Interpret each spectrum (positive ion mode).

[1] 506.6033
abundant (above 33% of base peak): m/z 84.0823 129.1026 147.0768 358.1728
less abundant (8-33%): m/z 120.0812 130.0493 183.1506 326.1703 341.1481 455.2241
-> Small ions: 147.0768 C5H11N2O3+, 129.1026 C6H13N2O+, 120.0812 C8H10N+. Often a marker: 120.0812 (phenylalanine immonium); isomers are possible. Formula: undetermined. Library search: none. Retention time: 3.8 min.

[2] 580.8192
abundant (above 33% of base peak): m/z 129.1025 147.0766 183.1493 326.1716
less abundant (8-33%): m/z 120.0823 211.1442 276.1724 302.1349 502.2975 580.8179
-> Small ions: 147.0766 C5H11N2O3+. Formula: undetermined. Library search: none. Retention time: 3.8 min.

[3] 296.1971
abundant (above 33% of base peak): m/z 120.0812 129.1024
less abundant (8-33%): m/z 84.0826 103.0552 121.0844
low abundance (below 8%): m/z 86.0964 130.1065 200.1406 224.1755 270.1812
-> Ranked ion formulas (unconfirmed): C15H26N3O3+ (76% of fragment height). Under C15H26N3O3+: peaks explained: 270.1812 C13H24N3O3+, 224.1755 C12H22N3O+, 200.1406 C9H18N3O2+, 129.1024 C6H13N2O+, 120.0812 C8H10N+, 103.0552 C8H7+, 86.0964 C5H12N+. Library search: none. Retention time: 3.8 min.

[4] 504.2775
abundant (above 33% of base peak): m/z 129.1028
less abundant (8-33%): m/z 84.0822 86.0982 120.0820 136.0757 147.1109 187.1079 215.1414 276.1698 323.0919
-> Best ion formula, uncertain: C20H38N7O8+. This spectrum alone may not be enough to confirm it. Estimated probability 0.60. Retention time: 3.8 min.
Peak assignments: 120.0820 C8H10N+; 129.1028 C6H13N2O+; 136.0757 C8H10NO+; 187.1079 C8H15N2O3+; 215.1414 C13H17N3+•

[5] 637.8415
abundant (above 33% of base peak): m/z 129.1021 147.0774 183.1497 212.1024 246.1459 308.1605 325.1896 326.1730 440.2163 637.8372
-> Formula: undetermined. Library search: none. Retention time: 3.9 min.

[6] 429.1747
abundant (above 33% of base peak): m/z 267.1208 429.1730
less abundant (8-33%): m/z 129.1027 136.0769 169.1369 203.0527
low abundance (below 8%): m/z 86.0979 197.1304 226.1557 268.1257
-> Mass differences fit C6H10O5 to 267.1208. Small ions: 136.0769 C8H10NO+, 129.1027 C6H13N2O+. Often a marker: 136.0769 (tyrosine immonium); isomers are possible. Formula: undetermined. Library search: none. Retention time: 3.9 min.

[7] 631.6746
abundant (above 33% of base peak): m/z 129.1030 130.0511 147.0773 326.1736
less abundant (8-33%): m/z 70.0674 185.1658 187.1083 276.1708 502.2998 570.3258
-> Small ions: 130.0511 C5H8NO3+, 129.1030 C6H13N2O+. Formula: undetermined. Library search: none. Retention time: 3.9 min.

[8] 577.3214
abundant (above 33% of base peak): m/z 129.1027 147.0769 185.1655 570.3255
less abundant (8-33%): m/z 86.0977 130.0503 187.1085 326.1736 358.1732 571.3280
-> Small ions: 147.0769 C5H11N2O3+, 130.0503 C5H8NO3+, 129.1027 C6H13N2O+. Formula: undetermined. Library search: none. Retention time: 3.9 min.

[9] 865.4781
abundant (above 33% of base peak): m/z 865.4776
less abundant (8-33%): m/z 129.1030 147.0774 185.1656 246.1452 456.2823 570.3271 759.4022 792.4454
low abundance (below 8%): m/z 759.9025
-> Small ions: 129.1030 C6H13N2O+. Formula: undetermined. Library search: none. Retention time: 3.9 min.

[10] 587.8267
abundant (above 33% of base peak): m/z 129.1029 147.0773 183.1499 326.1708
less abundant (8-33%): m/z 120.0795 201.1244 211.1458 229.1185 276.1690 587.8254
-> Small ions: 129.1029 C6H13N2O+. Formula: undetermined. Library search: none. Retention time: 3.9 min.

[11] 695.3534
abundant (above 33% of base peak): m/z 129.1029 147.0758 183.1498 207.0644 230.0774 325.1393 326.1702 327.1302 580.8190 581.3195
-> Small ions: 129.1029 C6H13N2O+. Formula: undetermined. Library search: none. Retention time: 4.0 min.

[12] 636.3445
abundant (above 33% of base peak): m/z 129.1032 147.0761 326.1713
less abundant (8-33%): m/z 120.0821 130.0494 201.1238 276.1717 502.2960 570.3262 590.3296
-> Small ions: 129.1032 C6H13N2O+. Formula: undetermined. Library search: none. Retention time: 4.0 min.

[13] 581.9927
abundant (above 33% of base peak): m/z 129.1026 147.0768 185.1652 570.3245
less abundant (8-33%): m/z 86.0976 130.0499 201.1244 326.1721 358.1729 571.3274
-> Small ions: 147.0768 C5H11N2O3+, 130.0499 C5H8NO3+, 129.1026 C6H13N2O+. Formula: undetermined. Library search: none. Retention time: 4.0 min.

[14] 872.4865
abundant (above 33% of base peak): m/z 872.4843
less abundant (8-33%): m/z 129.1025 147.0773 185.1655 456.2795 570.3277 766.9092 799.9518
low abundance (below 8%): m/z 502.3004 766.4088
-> Small ions: 147.0773 C5H11N2O3+. Formula: undetermined. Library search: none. Retention time: 4.0 min.

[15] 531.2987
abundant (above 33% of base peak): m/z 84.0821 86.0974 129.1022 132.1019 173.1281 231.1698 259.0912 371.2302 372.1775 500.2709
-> Small ions: 86.0974 C5H12N+. Often a marker: 86.0974 (leucine or isoleucine immonium); isomers are possible. Formula: undetermined. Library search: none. Retention time: 4.2 min.

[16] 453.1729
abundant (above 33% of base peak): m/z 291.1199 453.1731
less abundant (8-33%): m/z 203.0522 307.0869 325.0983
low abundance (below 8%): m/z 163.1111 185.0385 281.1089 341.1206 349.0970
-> Mass differences fit C6H10O5 to 291.1199. Formula: undetermined. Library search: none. Retention time: 4.2 min.

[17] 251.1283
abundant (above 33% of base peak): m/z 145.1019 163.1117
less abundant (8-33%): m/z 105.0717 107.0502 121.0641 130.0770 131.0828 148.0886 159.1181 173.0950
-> Best ion formula, uncertain: C14H19O4+. This spectrum alone may not be enough to confirm it. Estimated probability 0.65. Retention time: 4.2 min.
Peak assignments: 107.0502 C7H7O+; 145.1019 C11H13+; 148.0886 C10H12O+•; 159.1181 C12H15+; 163.1117 C11H15O+

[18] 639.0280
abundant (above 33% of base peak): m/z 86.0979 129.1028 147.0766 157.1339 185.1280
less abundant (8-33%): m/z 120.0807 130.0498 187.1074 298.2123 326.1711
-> Small ions: 147.0766 C5H11N2O3+, 130.0498 C5H8NO3+, 129.1028 C6H13N2O+, 120.0807 C8H10N+. Often a marker: 120.0807 (phenylalanine immonium); isomers are possible. Formula: undetermined. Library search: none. Retention time: 4.2 min.

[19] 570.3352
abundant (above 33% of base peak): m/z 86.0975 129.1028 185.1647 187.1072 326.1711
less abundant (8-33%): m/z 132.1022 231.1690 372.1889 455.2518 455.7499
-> Small ions: 129.1028 C6H13N2O+, 86.0975 C5H12N+. Often a marker: 86.0975 (leucine or isoleucine immonium); isomers are possible. Formula: undetermined. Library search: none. Retention time: 4.3 min.

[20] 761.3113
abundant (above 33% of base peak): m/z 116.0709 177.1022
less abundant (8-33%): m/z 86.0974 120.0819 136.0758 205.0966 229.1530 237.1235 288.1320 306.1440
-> Small ions: 120.0819 C8H10N+, 116.0709 C5H10NO2+, 86.0974 C5H12N+. Often a marker: 120.0819 (phenylalanine immonium), 86.0974 (leucine or isoleucine immonium); isomers are possible. Formula: undetermined. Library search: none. Retention time: 4.3 min.

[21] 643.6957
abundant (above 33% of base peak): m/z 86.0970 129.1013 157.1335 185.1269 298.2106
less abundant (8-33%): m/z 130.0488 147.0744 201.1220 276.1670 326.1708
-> Small ions: 86.0970 C5H12N+. Often a marker: 86.0970 (leucine or isoleucine immonium); isomers are possible. Formula: undetermined. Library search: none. Retention time: 4.3 min.

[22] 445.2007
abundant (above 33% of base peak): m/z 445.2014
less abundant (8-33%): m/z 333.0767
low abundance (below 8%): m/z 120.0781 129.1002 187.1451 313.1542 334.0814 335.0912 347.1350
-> Formula: undetermined. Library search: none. Retention time: 4.3 min.

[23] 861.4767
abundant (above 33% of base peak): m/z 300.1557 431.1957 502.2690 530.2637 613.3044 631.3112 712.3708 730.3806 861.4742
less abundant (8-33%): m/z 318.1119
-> Ion C38H69N8O12S+, likely [M+H]+ of C38H68N8O12S; structure open. Likely class: Carboxylic acids and derivatives. Estimated probability 0.76. Retention time: 4.4 min.
Peak assignments: 300.1557 C13H22N3O5+; 712.3708 C32H54N7O9S+; 730.3806 C32H56N7O10S+; 861.4742 C38H69N8O12S+ (precursor)

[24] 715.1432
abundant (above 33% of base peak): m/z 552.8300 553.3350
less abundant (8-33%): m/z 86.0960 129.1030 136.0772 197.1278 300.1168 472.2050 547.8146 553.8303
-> Small ions: 129.1030 C6H13N2O+, 86.0960 C5H12N+. Often a marker: 86.0960 (leucine or isoleucine immonium); isomers are possible. Formula: undetermined. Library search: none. Retention time: 4.4 min.

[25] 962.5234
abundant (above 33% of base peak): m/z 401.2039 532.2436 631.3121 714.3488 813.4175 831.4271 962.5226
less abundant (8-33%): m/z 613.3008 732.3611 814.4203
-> Ion C42H76N9O14S+, likely [M+H]+ of C42H75N9O14S; structure open. Estimated probability 0.80. Retention time: 4.5 min.
Peak assignments: 831.4271 C36H63N8O12S+; 962.5226 C42H76N9O14S+ (precursor)

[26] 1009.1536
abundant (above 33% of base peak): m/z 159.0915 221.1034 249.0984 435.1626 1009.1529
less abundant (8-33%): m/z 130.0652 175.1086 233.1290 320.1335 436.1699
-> Small ions: 159.0915 C10H11N2+, 130.0652 C9H8N+. Often a marker: 159.0915 (tryptophan immonium), 130.0652 (indole methylene); isomers are possible. Formula: undetermined. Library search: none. Retention time: 4.5 min.

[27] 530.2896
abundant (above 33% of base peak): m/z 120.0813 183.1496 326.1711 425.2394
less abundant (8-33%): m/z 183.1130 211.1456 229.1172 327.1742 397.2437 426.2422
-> Small ions: 120.0813 C8H10N+. Often a marker: 120.0813 (phenylalanine immonium); isomers are possible. Formula: undetermined. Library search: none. Retention time: 4.7 min.

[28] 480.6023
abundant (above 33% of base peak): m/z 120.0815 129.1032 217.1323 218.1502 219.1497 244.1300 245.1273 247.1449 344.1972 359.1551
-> Small ions: 129.1032 C6H13N2O+, 120.0815 C8H10N+. Often a marker: 120.0815 (phenylalanine immonium); isomers are possible. Formula: undetermined. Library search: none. Retention time: 4.7 min.

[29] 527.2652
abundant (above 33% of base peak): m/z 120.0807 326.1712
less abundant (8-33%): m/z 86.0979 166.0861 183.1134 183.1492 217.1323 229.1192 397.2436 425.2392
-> Small ions: 120.0807 C8H10N+. Often a marker: 120.0807 (phenylalanine immonium); isomers are possible. Formula: undetermined. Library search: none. Retention time: 4.7 min.

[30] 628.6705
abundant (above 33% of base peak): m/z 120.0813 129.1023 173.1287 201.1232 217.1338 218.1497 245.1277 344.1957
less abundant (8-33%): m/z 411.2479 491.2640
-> Small ions: 120.0813 C8H10N+. Often a marker: 120.0813 (phenylalanine immonium); isomers are possible. Formula: undetermined. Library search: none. Retention time: 4.7 min.

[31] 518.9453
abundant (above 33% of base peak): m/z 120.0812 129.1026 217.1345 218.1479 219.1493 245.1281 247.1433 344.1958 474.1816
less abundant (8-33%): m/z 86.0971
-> Small ions: 129.1026 C6H13N2O+, 120.0812 C8H10N+, 86.0971 C5H12N+. Often a marker: 120.0812 (phenylalanine immonium), 86.0971 (leucine or isoleucine immonium); isomers are possible. Formula: undetermined. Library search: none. Retention time: 4.8 min.

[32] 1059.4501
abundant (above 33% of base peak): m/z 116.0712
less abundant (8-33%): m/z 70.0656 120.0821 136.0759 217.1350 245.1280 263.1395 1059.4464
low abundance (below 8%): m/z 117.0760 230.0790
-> Small ions: 116.0712 C5H10NO2+, 70.0656 C4H8N+. Formula: undetermined. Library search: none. Retention time: 4.8 min.

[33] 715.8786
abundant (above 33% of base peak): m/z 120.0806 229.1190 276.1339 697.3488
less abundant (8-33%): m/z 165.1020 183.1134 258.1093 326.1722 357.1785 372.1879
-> Small ions: 120.0806 C8H10N+. Often a marker: 120.0806 (phenylalanine immonium); isomers are possible. Formula: undetermined. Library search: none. Retention time: 4.8 min.

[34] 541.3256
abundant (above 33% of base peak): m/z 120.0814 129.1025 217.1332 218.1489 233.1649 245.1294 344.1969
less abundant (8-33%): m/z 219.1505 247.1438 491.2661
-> Small ions: 120.0814 C8H10N+. Often a marker: 120.0814 (phenylalanine immonium); isomers are possible. Formula: undetermined. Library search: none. Retention time: 4.8 min.

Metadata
Source given for the study: food metagenome
Instrument: maXis
Study design: Untargeted LC-MS/MS metabolomics of a plate of diverse complex food samples from the Global FoodOmics project. Each run is a different food item extracted with ethanol; no treatment comparison is designed.
Preparation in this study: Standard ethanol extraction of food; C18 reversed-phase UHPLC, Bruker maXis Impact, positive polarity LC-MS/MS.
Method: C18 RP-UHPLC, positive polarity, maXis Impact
Extract: ethanol
Material: food
Food item: Potato
Title: GFOP - Food - Plate9 complex
